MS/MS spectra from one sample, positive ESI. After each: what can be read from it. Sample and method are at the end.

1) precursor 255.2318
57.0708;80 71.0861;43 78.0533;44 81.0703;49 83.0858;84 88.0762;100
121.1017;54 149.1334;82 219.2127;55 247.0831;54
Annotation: The ion is C16H31O2+. Elutes at 7.7 min.

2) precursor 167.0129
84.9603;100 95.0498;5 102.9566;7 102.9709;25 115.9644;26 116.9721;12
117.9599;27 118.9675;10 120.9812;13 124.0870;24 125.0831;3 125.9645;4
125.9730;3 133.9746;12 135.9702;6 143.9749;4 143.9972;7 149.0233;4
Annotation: Likely inorganic or metal-containing ion. Elutes at 7.7 min.

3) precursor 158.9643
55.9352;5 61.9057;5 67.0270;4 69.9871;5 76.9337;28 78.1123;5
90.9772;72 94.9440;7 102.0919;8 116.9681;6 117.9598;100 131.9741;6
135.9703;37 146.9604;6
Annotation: Likely inorganic or metal-containing ion. Elutes at 7.8 min.

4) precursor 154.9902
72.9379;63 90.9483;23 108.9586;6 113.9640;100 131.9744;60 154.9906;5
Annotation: Likely inorganic or metal-containing ion. Elutes at 7.8 min.

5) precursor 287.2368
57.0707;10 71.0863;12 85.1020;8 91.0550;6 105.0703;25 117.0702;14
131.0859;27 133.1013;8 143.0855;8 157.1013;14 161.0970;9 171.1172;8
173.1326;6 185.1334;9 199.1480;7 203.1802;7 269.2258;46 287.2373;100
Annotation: Likely formula C20H32O2 ([M+H-H2O]+, ion C20H31O+). Elutes at 7.8 min.
Annotated peaks: m/z 57.0707 C4H9+; m/z 71.0863 C5H11+; m/z 85.1020 C6H13+; m/z 91.0550 C7H7+; m/z 105.0703 C8H9+; m/z 117.0702 C9H9+; m/z 131.0859 C10H11+; m/z 133.1013 C10H13+; m/z 143.0855 C11H11+; m/z 157.1013 C12H13+; m/z 161.0970 C11H13O+; m/z 171.1172 C13H15+; m/z 173.1326 C13H17+; m/z 185.1334 C14H17+; m/z 199.1480 C15H19+ (loss of C5H12O); m/z 203.1802 C15H23+ (loss of C5H8O); m/z 269.2258 C20H29+ (loss of H2O); m/z 287.2373 C20H31O+ precursor

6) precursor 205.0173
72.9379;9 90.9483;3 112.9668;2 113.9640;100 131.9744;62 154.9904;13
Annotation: Likely inorganic or metal-containing ion. Elutes at 7.8 min.

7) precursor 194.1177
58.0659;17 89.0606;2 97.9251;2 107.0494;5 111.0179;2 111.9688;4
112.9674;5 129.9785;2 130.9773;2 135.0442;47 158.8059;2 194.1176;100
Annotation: [M]+ of C11H16NO2; best candidate, uncertain: (4-carboxyphenyl)methyl-trimethylazanium, C[N+](C)(C)Cc1ccc(C(=O)O)cc1. Elutes at 7.9 min.
Ranked candidates for C11H16NO2 [M]+: 57% (4-carboxyphenyl)methyl-trimethylazanium, C[N+](C)(C)Cc1ccc(C(=O)O)cc1; 6% (3-carboxyphenyl)methyl-trimethylazanium, C[N+](C)(C)Cc1cccc(C(=O)O)c1; 37% other
Annotated peaks: m/z 58.0659 C3H8N+; m/z 107.0494 C7H7O+ (loss of C4H9NO); m/z 135.0442 C8H7O2+ (loss of C3H9N); m/z 194.1176 C11H16NO2+ precursor

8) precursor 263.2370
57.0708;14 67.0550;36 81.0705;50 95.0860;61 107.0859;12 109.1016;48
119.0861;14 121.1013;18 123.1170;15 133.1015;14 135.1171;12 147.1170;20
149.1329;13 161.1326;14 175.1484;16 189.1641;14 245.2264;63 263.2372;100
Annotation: The ion is C18H31O+. Elutes at 7.9 min.
Annotated peaks: m/z 57.0708 C4H9+; m/z 67.0550 C5H7+; m/z 81.0705 C6H9+; m/z 95.0860 C7H11+; m/z 107.0859 C8H11+; m/z 109.1016 C8H13+; m/z 119.0861 C9H11+; m/z 121.1013 C9H13+; m/z 123.1170 C9H15+; m/z 133.1015 C10H13+; m/z 135.1171 C10H15+; m/z 147.1170 C11H15+; m/z 149.1329 C11H17+; m/z 161.1326 C12H17+; m/z 175.1484 C13H19+ (loss of C5H12O); m/z 189.1641 C14H21+ (loss of C4H10O); m/z 245.2264 C18H29+ (loss of H2O); m/z 263.2372 C18H31O+ precursor

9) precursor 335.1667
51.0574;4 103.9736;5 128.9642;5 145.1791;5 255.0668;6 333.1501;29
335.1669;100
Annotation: Probably not a sample metabolite as such: iron adduct ion, FeC18H31O2+. This scan alone may not settle the call. Elutes at 7.9 min.

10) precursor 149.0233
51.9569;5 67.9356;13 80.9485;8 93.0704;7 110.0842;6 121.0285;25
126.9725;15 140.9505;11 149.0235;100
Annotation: Tentative composition C8H5O3+. Elutes at 7.9 min.

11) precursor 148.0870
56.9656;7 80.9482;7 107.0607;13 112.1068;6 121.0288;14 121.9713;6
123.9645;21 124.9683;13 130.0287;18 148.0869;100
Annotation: Tentative composition C8H10N3+. Elutes at 8.0 min.

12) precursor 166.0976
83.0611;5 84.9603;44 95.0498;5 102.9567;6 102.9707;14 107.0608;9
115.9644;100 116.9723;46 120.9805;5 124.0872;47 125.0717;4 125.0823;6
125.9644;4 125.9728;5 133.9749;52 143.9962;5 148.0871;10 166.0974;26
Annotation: Likely formula C8H11N3O ([M+H]+, ion C8H12N3O+). Some main peaks are unassigned, so the spectrum may be mixed. Elutes at 8.0 min.

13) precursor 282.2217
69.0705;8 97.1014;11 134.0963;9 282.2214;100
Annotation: Likely formula C20H27N ([M+H]+, ion C20H28N+). Elutes at 8.1 min.
Annotated peaks: m/z 69.0705 C5H9+; m/z 97.1014 C7H13+; m/z 134.0963 C9H12N+; m/z 282.2214 C20H28N+ precursor

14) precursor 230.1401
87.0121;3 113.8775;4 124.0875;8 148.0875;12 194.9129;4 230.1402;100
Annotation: The ion is C12H16N5+. This scan alone may not settle the call. Elutes at 8.1 min.
Annotated peaks: m/z 124.0875 C6H10N3+; m/z 148.0875 C8H10N3+ (loss of C4H6N2); m/z 230.1402 C12H16N5+ precursor

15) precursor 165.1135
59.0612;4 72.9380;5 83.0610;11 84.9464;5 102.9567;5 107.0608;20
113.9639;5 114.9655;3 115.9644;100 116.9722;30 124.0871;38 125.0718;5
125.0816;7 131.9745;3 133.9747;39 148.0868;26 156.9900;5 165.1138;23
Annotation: Tentative composition C8H13N4+. Some main peaks are unassigned, so the spectrum may be mixed. Elutes at 8.1 min.

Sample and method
Species: Rattus norvegicus
Instrument: Q Exactive
Preparation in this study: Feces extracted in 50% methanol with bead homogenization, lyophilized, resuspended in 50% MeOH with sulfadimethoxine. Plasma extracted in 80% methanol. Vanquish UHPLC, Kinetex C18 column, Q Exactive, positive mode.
This injection: sleep: ad libitum; material: blood plasma; strain: Sprague Dawley; treatment: prebiotic diet (GOS and polydextrose); latitude and longitude as deposited: 42.06 N, 87.67 W; time: time point 4; extract: methanol-water methanol-water (4:1); method: C18 reverse phase, positive mode, Q Exactive
Title: ONR Primary - Stool and Plasma
Accession: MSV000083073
